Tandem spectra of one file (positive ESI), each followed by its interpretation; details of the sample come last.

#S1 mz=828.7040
dominant [above 30% of base peak]: 184.0385 [C11H6NO2+]
intermediate [5-30%]: 185.0558,687.7053,810.7596
minor [below 5%]: 643.6467,785.7205
Assignment: Tentative composition C52H94NO6+. Retention 62.6 min.

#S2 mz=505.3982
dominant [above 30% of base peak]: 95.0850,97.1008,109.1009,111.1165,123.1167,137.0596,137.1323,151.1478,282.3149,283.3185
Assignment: Tentative formulas, best first: C30H53N2O4+, score 0.61. The first would be C30H52N2O4 as [M+H]+. Under C30H53N2O4+: peaks explained: 282.3149 C19H40N+, 151.1478 C11H19+, 137.1323 C10H17+, 137.0596 C8H9O2+, 123.1167 C9H15+, 111.1165 C8H15+, 109.1009 C8H13+, 97.1008 C7H13+, 95.0850 C7H11+. Retention 63.1 min.

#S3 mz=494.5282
dominant [above 30% of base peak]: 242.2476 [C15H32NO+],383.1401,439.2025
intermediate [5-30%]: 214.2161 [C13H28NO+],228.2323 [C14H30NO+],256.2626 [C16H34NO+],270.2789 [C17H36NO+],284.2939 [C18H38NO+],476.5230
Assignment: Tentative composition C33H68NO+. A better scan would help confirm this. Retention 63.2 min.

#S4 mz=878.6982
dominant [above 30% of base peak]: 184.0074
intermediate [5-30%]: 311.2631,312.3244 [C20H42NO+],737.6820 [C50H89O3+]
minor [below 5%]: 185.0974,564.5270,819.4365,860.8686
Assignment: A weak lead: PA O-49:6, C52H93O7P, [M+NH4]+. Retention 63.7 min.

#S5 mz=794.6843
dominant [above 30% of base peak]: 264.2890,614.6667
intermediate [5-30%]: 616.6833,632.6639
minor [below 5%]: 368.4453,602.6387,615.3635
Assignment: Composition C48H92NO7+; not identified further. A better scan would help confirm this. Retention 64.5 min.

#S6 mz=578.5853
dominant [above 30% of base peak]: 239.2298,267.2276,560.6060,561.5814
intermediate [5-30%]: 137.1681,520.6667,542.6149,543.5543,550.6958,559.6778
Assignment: Tentative composition C38H76NO2+. Retention 64.6 min.

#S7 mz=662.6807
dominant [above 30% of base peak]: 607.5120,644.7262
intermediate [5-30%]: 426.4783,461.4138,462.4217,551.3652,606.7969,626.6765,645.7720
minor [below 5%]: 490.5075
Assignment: Reads as inorganic or metal-containing ion. Retention 65.1 min.

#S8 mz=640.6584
dominant [above 30% of base peak]: 370.3671 [C23H48NO2+],426.4300 [C27H56NO2+],640.6597 [C41H86NO3+ (precursor)]
intermediate [5-30%]: 324.3620 [C22H46N+]
minor [below 5%]: 296.3306 [C20H42N+],352.3928 [C24H50N+],380.4243 [C26H54N+],440.4454 [C28H58NO2+],606.6544,622.6528
Assignment: Tentative composition C41H86NO3+. Retention 65.9 min.

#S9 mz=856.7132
dominant [above 30% of base peak]: 184.0753 [C12H10NO+]
intermediate [5-30%]: 715.7685,838.9144
minor [below 5%]: 592.5370,796.8417,837.9993
Assignment: Ion C50H99NO7P+, likely [M+H]+ of C50H98NO7P; structure open. Likely class: Glycerophospholipids. Retention 66.0 min.

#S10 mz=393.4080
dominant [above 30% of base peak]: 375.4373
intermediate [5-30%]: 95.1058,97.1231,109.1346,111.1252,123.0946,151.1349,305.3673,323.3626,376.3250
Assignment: Composition C27H53O+; not identified further. A better scan would help confirm this. Much of the strong signal is not assigned to this ion. Retention 66.0 min.

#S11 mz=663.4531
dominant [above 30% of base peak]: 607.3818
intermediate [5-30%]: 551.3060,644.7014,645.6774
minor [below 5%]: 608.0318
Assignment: Composition C42H64O4P+; not identified further. A better scan would help confirm this. Much of the strong signal is not assigned to this ion. Retention 67.1 min.

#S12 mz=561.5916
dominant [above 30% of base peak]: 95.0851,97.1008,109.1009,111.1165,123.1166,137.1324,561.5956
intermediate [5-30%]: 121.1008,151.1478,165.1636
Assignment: By mass alone: 165.1636 C12H21+, 151.1478 C11H19+, 137.1324 C10H17+, 123.1166 C9H15+, 121.1008 C9H13+, 111.1165 C8H15+, 109.1009 C8H13+, 97.1008 C7H13+, 95.0851 C7H11+. Retention 67.7 min.

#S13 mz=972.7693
dominant [above 30% of base peak]: 439.4264 [C32H55+],467.4072 [C29H55O4+]
intermediate [5-30%]: 353.2770,355.2994 [C25H39O+],383.2642 [C18H39O8+],437.4015 [C31H51N+•],483.4144,609.5386,796.7488,814.7726 [C54H102O4+•]
Assignment: Tentative composition C55H106NO12+. Retention 68.0 min.

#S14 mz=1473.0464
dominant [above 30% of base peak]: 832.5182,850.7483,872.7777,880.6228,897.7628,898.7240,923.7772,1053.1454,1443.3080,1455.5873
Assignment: Tentative composition C81H152NO17P2+. Much of the strong signal is not assigned to this ion. Retention 68.5 min.

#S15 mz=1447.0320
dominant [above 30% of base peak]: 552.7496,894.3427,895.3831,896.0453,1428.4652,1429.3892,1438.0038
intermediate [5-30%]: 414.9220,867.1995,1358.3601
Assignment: Tentative composition C79H150NO17P2+. Much of the strong signal is not assigned to this ion. Retention 68.7 min.

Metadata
Sample origin: Homo sapiens
Instrument: LTQ Orbitrap Velos
Preparation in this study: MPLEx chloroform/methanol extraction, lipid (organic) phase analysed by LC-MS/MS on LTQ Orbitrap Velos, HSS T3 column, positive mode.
Extract: MPLEx chloroform phase (lipids)
Time: 0 h
Treatment: mock infection
Material: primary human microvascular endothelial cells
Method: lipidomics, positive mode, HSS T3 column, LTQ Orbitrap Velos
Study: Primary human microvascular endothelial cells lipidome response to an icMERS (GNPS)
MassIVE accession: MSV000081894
